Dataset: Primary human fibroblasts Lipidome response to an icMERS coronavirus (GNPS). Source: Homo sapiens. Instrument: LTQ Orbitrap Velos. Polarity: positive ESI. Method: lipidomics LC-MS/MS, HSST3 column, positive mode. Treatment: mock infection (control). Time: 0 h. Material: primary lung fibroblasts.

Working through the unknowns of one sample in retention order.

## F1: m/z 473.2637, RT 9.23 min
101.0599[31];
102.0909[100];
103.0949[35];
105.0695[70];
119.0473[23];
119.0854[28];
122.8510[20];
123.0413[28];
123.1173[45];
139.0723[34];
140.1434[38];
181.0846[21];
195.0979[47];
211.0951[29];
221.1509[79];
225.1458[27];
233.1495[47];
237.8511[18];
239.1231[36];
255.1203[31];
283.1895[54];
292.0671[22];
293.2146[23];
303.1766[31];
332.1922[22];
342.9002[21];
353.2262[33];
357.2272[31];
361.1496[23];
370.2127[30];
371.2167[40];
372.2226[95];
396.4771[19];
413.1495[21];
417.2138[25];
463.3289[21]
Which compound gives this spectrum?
Low-mass fragments fit 140.1434 C9H18N+, 123.1173 C9H15+, 119.0854 C9H11+, 105.0695 C8H9+, 101.0599 C5H9O2+. No confident formula. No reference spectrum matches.

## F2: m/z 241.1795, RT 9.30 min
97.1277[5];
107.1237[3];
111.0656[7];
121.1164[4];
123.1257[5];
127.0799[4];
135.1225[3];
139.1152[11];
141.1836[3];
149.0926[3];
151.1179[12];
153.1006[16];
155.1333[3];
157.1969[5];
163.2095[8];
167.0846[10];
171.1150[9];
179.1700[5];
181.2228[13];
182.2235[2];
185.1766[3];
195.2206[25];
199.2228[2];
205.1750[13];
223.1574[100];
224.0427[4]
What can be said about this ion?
The ion is C14H25O3+. This scan alone may not settle the call. Much of the strong signal is not assigned to this ion.

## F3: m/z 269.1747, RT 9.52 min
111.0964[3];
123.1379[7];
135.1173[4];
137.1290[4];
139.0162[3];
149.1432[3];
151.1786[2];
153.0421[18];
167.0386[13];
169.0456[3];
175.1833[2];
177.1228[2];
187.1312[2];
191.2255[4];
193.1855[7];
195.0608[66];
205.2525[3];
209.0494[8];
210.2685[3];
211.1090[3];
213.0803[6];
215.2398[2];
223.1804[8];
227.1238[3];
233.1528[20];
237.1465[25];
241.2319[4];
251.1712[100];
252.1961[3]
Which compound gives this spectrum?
The ion is C15H25O4+. This scan alone may not settle the call. Much of the strong signal is not assigned to this ion.

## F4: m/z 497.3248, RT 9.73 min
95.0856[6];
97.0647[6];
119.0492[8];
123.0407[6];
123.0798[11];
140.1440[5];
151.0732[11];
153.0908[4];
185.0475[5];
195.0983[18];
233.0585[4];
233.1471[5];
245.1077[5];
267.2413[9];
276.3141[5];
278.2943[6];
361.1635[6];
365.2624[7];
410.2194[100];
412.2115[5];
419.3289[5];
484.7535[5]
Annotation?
Low-mass fragments fit 140.1440 C9H18N+, 95.0856 C7H11+. No confident formula. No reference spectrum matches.

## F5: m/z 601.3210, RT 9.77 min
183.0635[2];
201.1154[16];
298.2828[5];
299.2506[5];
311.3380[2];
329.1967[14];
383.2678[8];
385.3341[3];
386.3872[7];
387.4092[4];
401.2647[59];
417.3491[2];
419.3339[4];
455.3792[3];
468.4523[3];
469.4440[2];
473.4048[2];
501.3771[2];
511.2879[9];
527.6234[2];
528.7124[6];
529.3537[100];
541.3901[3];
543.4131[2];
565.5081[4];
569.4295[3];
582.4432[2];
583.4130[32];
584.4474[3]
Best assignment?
Best ion formula, uncertain: C30H49O12+. This scan alone may not settle the call. Much of the strong signal is not assigned to this ion.

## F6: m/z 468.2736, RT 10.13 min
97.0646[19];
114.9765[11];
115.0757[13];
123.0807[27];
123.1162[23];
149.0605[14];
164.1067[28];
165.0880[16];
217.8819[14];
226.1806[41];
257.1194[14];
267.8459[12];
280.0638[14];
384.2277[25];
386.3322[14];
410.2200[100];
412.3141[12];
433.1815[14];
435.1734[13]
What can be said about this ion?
Low-mass fragments fit 123.1162 C9H15+, 123.0807 C8H11O+, 115.0757 C6H11O2+. No confident formula. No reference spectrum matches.

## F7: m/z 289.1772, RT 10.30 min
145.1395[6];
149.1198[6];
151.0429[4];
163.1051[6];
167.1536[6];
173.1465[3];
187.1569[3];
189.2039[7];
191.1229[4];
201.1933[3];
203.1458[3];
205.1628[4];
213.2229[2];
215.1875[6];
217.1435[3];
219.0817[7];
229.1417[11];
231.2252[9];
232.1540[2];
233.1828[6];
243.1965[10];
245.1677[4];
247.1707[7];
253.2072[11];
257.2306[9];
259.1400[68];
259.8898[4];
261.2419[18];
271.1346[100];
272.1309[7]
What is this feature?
Best ion formula, uncertain: C18H25O3+. This scan alone may not settle the call. Much of the strong signal is not assigned to this ion.

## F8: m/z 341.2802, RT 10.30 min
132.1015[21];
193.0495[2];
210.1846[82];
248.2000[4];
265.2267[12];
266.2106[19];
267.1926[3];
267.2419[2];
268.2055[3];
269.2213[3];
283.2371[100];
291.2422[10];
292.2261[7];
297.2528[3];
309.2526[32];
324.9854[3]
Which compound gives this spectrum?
Neutral losses: CH4O to 309.2526. Formula candidates: C19H37N2O3+, score 0.27. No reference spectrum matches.

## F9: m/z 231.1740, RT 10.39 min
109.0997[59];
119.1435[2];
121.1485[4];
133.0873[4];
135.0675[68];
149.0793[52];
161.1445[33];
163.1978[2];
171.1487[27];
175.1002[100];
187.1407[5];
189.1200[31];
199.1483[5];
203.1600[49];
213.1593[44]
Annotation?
The ion is C16H23O+. This scan alone may not settle the call. Much of the strong signal is not assigned to this ion.

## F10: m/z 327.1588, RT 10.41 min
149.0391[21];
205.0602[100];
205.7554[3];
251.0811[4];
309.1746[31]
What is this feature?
The ion is C20H23O4+. This scan alone may not settle the call. Much of the strong signal is not assigned to this ion.

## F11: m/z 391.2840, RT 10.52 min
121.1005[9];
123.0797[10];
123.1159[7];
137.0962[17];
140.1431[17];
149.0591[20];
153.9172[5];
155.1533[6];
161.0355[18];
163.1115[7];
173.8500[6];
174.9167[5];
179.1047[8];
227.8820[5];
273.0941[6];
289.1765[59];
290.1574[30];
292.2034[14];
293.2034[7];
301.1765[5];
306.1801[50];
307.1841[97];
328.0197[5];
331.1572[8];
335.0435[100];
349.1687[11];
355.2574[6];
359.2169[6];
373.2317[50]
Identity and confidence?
Best ion formula, uncertain: C24H39O4+. This scan alone may not settle the call.

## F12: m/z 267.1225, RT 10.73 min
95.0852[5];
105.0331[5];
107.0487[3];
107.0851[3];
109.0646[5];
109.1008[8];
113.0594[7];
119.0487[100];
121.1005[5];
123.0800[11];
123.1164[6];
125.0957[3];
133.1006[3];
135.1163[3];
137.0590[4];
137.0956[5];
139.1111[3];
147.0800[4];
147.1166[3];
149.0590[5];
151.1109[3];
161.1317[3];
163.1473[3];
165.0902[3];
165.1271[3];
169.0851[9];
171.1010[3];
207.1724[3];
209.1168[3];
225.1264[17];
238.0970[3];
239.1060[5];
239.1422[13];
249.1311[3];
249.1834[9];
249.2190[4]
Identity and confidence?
Likely formula C14H18O5 ([M+H]+, ion C14H19O5+).
Peaks: 169.0851: C9H13O3+ loss of C5H6O2; 149.0590: C9H9O2+; 137.0956: C9H13O+; 123.1164: C9H15+; 123.0800: C8H11O+; 121.1005: C9H13+; 119.0487: C8H7O+; 113.0594: C6H9O2+; 109.1008: C8H13+; 109.0646: C7H9O+; 105.0331: C7H5O+; 95.0852: C7H11+

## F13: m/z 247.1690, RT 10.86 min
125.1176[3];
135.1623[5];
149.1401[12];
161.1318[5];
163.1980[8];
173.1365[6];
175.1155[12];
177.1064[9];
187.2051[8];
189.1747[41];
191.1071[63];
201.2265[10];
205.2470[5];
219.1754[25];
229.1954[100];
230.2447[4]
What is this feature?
The ion is C16H23O2+. This scan alone may not settle the call. Much of the strong signal is not assigned to this ion.

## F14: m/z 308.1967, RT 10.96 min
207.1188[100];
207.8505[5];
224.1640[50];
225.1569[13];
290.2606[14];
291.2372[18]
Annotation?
Best ion formula, uncertain: C16H26N3O3+. This scan alone may not settle the call. Much of the strong signal is not assigned to this ion.

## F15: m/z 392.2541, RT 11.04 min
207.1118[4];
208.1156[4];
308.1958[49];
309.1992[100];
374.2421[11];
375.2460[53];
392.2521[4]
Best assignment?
The ion is C21H34N3O4+. This scan alone may not settle the call.
